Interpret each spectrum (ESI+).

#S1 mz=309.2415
53.9226 | 7%; 80.9479 | 9%; 81.0698 | 8% "C6H9+"; 95.0855 | 27% "C7H11+"; 104.1431 | 7%; 123.1165 | 7% "C9H15+"; 130.8624 | 6%; 213.8479 | 7%; 309.2414 | 100% "C19H33O3+ (precursor)"
Tentative composition C19H33O3+. Elutes at 365 s.

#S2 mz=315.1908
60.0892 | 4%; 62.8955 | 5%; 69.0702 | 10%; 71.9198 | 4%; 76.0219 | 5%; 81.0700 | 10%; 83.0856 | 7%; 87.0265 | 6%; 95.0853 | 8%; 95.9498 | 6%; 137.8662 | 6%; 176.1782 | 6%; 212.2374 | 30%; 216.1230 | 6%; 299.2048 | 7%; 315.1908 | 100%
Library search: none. No confident formula. Fragments with one fitting formula: 95.0853 C7H11+, 83.0856 C6H11+, 81.0700 C6H9+, 69.0702 C5H9+. Elutes at 382 s.

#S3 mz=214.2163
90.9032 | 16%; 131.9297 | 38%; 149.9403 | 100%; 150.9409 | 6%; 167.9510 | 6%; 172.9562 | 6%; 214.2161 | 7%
Likely inorganic or metal-containing ion. Elutes at 450 s.

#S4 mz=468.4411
62.0605 | 22% "C2H8NO+"; 72.0224 | 5%; 80.9479 | 7%; 81.0700 | 12% "C6H9+"; 102.0913 | 31% "C5H12NO+"; 123.1169 | 6% "C9H15+"; 169.8442 | 5%; 311.2939 | 78% "C20H39O2+"; 328.3207 | 8% "C20H42NO2+"; 343.2222 | 33%; 368.3519 | 100% "C23H46NO2+"; 404.0287 | 7%; 468.4410 | 90% "C29H58NO3+ (precursor)"
Tentatively CCCCCCCCCCCCCCCCCC(=O)OCCN1C(C)(C)CC(O)CC1(C)C or a related isomer (C29H57NO3, [M+H]+). Elutes at 472 s.
Candidates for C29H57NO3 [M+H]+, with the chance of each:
- CCCCCCCCCCCCCCCCCC(=O)OCCN1C(C)(C)CC(O)CC1(C)C (0.70)
- something else (0.30)

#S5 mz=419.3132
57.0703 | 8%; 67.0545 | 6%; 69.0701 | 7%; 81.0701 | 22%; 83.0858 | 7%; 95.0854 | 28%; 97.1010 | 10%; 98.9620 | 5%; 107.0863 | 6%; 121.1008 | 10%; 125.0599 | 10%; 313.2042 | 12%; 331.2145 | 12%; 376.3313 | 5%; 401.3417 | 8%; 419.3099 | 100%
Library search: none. No confident formula. Fragments with one fitting formula: 125.0599 C7H9O2+, 121.1008 C9H13+, 97.1010 C7H13+, 95.0854 C7H11+, 83.0858 C6H11+, 81.0701 C6H9+, 69.0701 C5H9+, 67.0545 C5H7+, 57.0703 C4H9+. Elutes at 495 s.

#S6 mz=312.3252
88.0756 | 22% "C4H10NO+"; 154.8094 | 5%; 228.1751 | 4%; 259.8453 | 5%; 272.2184 | 5%; 312.3250 | 100% "C20H42NO+ (precursor)"
Tentative composition C20H42NO+. Elutes at 523 s.

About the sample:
Sample origin: Homo sapiens
Mass spectrometer: Q Exactive
Preparation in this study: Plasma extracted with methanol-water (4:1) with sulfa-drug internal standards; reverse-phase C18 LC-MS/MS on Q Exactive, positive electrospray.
Sampling clock time: 5:20
Time: Visit1
Clinical group: sleep deprivation
Extract: methanol-water (4:1)
Method: C18 positive mode Q Exactive
Material: blood plasma
Dataset: ONR Primary - Human-Plasma
Keywords: GNPS, metabolomics, sleep, humans
